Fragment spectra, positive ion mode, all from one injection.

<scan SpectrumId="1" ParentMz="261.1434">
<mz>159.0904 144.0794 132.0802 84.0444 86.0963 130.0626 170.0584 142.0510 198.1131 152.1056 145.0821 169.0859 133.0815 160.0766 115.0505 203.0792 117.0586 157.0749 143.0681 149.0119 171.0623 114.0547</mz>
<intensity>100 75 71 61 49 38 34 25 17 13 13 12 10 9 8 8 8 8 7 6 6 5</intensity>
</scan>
Likely gamma-Glutamylleucine, CC(C)CC(NC(=O)CCC(N)C(=O)O)C(=O)O or a close isomer (C11H20N2O5, [M+H]+). (p = 0.75). RT 1.1 min.
Possible structures for C11H20N2O5 [M+H]+ (probability): gamma-Glutamylleucine, CC(C)CC(NC(=O)CCC(N)C(=O)O)C(=O)O (34%); gamma-Glu-Ile, CCC(C)C(NC(=O)CCC(N)C(=O)O)C(=O)O (10%); something else (56%)

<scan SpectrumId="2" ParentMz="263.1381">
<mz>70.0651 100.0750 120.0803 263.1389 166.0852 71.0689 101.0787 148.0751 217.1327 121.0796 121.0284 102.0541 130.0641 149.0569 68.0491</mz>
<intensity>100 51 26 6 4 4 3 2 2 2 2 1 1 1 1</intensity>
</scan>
Ion formula C14H19N2O3+; adduct and structure open. A better scan would help confirm this. (p = 0.97). RT 1.3 min.

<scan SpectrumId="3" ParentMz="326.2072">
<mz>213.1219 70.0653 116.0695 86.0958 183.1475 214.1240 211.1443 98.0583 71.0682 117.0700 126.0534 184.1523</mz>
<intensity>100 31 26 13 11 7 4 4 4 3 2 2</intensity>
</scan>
Tentatively Ile-Pro-Pro, CCC(C)C(N)C(=O)N1CCCC1C(=O)N1CCCC1C(=O)O or a related isomer (C16H27N3O4, [M+H]+). (p = 0.52). RT 1.4 min.
Possible structures for C16H27N3O4 [M+H]+ (probability): Ile-Pro-Pro, CCC(C)C(N)C(=O)N1CCCC1C(=O)N1CCCC1C(=O)O (34%); Leu-Pro-Pro, CC(C)CC(N)C(=O)N1CCCC1C(=O)N1CCCC1C(=O)O (30%); something else (36%)

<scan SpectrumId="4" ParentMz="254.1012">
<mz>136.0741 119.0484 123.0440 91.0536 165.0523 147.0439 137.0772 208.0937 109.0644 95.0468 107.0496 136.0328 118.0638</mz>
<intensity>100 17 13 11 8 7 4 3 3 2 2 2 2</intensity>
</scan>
[M+H]+ of C12H15NO5; best candidate, uncertain: N-Lactoyl-tyrosine (N-Lac-Tyr), CC(O)C(=O)NC(Cc1ccc(O)cc1)C(=O)O. Likely class: Carboxylic acids and derivatives. (p = 0.67). RT 1.7 min.
Possible structures for C12H15NO5 [M+H]+ (probability): N-Lactoyl-tyrosine (N-Lac-Tyr), CC(O)C(=O)NC(Cc1ccc(O)cc1)C(=O)O (67%); something else (33%)

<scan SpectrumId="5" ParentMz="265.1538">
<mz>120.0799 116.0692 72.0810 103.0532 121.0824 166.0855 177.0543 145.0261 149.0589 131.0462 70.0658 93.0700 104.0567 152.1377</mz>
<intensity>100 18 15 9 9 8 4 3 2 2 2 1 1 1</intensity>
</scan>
Ion C14H21N2O3+, likely [M+H]+ of C14H20N2O3; structure open. (p = 0.98). RT 2.2 min.
Possible structures for C14H20N2O3 [M+H]+ (probability): Valylphenylalanine, CC(C)C(N)C(=O)NC(Cc1ccccc1)C(=O)O (10%); something else (90%)

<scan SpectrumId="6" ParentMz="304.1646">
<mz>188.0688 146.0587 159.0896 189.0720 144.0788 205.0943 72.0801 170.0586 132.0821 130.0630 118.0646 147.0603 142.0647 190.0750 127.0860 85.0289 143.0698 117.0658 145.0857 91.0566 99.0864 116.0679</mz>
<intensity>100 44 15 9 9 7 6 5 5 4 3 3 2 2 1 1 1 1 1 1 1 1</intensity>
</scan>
Tentatively Val-trp, CC(C)C(N)C(=O)NC(Cc1c[nH]c2ccccc12)C(=O)O or a related isomer (C16H21N3O3, [M+H]+). (p = 0.63). RT 2.9 min.
Possible structures for C16H21N3O3 [M+H]+ (probability): Val-trp, CC(C)C(N)C(=O)NC(Cc1c[nH]c2ccccc12)C(=O)O (63%); 2-(2-aminopentanoylamino)-3-(1H-indol-3-yl)propanoic acid, CCCC(N)C(=O)NC(Cc1c[nH]c2ccccc12)C(=O)O (7%); tryptophylvaline, CC(C)C(NC(=O)C(N)Cc1c[nH]c2ccccc12)C(=O)O (4%); something else (26%)

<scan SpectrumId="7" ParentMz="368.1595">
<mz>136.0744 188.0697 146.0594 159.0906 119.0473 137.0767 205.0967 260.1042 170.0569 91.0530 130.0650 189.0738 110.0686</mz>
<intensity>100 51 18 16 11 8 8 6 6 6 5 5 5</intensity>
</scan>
Likely YW dipeptide, NC(Cc1ccc(O)cc1)C(=O)NC(Cc1c[nH]c2ccccc12)C(=O)O or a close isomer (C20H21N3O4, [M+H]+). (p = 0.74). RT 3.3 min.
Possible structures for C20H21N3O4 [M+H]+ (probability): YW dipeptide, NC(Cc1ccc(O)cc1)C(=O)NC(Cc1c[nH]c2ccccc12)C(=O)O (74%); something else (26%)

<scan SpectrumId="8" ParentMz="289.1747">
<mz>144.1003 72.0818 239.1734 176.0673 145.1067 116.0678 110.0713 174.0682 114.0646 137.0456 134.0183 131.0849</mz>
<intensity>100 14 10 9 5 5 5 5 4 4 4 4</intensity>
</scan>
Ion C13H25N2O5+, likely [M+H]+ of C13H24N2O5; structure open. Likely class: Carboxylic acids and derivatives. (p = 0.77). RT 3.4 min.

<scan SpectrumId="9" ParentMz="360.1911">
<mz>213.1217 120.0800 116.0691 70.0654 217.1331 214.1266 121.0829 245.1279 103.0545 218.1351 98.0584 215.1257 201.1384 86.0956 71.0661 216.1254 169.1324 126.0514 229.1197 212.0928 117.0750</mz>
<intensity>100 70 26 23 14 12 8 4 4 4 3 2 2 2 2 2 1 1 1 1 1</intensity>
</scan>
Likely Phe-Pro-Pro, NC(Cc1ccccc1)C(=O)N1CCCC1C(=O)N1CCCC1C(=O)O or a close isomer (C19H25N3O4, [M+H]+). (p = 0.73). RT 3.5 min.
Possible structures for C19H25N3O4 [M+H]+ (probability): Phe-Pro-Pro, NC(Cc1ccccc1)C(=O)N1CCCC1C(=O)N1CCCC1C(=O)O (73%); something else (27%)

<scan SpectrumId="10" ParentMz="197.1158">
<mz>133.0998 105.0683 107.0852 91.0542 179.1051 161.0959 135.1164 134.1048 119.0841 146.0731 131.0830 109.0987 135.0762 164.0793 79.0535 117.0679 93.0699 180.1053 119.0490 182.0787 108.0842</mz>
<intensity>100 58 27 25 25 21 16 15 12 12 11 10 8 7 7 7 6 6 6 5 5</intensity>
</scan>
Neutral losses: H2O to 179.1051, CH2O2 + H2O to 133.0998. Best ion formula, uncertain: C9H18NaO3+. RT 3.7 min.

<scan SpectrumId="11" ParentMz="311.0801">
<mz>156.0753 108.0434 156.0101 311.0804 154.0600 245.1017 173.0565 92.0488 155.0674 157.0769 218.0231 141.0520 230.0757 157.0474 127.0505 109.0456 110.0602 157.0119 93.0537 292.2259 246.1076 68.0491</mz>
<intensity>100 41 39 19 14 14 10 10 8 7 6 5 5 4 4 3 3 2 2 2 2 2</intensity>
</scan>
[M+H]+ of C12H14N4O4S, probably Sulfadimethoxine, COc1cc(NS(=O)(=O)c2ccc(N)cc2)nc(OC)n1. (p = 0.79). RT 4.4 min.
Possible structures for C12H14N4O4S [M+H]+ (probability): Sulfadimethoxine, COc1cc(NS(=O)(=O)c2ccc(N)cc2)nc(OC)n1 (79%); sulphamoprine, COc1cc(OC)nc(NS(=O)(=O)c2ccc(N)cc2)n1 (9%); Sulfadoxine, COc1ncnc(NS(=O)(=O)c2ccc(N)cc2)c1OC (5%); something else (7%)

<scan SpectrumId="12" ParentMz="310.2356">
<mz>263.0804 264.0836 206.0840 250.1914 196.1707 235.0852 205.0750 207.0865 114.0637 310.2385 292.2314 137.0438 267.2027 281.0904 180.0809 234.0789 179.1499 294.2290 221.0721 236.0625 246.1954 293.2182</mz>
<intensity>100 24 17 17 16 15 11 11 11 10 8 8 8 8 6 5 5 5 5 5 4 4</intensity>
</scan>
Ion formula C18H32NO3+; adduct and structure open. A better scan would help confirm this. Some main peaks are unassigned, so the spectrum may be mixed. RT 4.6 min.

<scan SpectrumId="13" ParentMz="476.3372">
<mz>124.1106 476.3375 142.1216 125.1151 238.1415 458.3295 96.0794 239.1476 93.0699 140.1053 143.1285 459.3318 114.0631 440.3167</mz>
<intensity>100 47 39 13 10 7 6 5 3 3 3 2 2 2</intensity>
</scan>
Ion C28H46NO5+, likely [M+H]+ of C28H45NO5; structure open. (p = 0.75). RT 4.6 min.

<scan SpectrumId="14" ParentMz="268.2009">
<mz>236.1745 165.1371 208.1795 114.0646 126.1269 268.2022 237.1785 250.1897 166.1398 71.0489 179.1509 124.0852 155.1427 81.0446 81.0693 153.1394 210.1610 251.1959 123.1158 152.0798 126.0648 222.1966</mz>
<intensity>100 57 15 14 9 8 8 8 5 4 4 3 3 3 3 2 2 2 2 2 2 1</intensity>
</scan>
Neutral losses: CH4O to 236.1745, C2H4O2 to 208.1795. Ion C14H26N3O2+, likely [M+H]+ of C14H25N3O2; structure open. (p = 0.82). RT 4.9 min.

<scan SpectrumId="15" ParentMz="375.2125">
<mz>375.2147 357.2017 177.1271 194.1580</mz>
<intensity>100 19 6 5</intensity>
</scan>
Neutral losses: H2O to 357.2017. Ion C20H32NaO5+, likely [M+Na]+ of C20H32O5; structure open. (p = 0.77). RT 4.9 min.
Possible structures for C20H32O5 [M+Na]+ (probability): Prostaglandin E2, CCCCCC(O)C=CC1C(O)CC(=O)C1CC=CCCCC(=O)O (37%); PGI2, CCCCCC(O)C=CC1C(O)CC2OC(=CCCCC(=O)O)CC21 (10%); PGD2 (LMFA03010004), CCCCCC(O)C=CC1C(=O)CC(O)C1CC=CCCCC(=O)O (5%); CCCCCC1C(=O)CC(O)C1C=CC(O)CC=CCCCC(=O)O (4%); something else (44%)

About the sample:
Source given for the study: food metagenome
Mass spectrometer: maXis
Study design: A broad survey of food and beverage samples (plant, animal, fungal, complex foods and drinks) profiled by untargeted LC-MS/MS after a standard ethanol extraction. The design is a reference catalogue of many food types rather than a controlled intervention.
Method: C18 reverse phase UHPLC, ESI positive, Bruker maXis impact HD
Setting: solid material, frozen
Extract: ethanol-water (19:1)
Material: Salami_soft_cooked
Study: GFOP - Food - Beverage - Data set 1
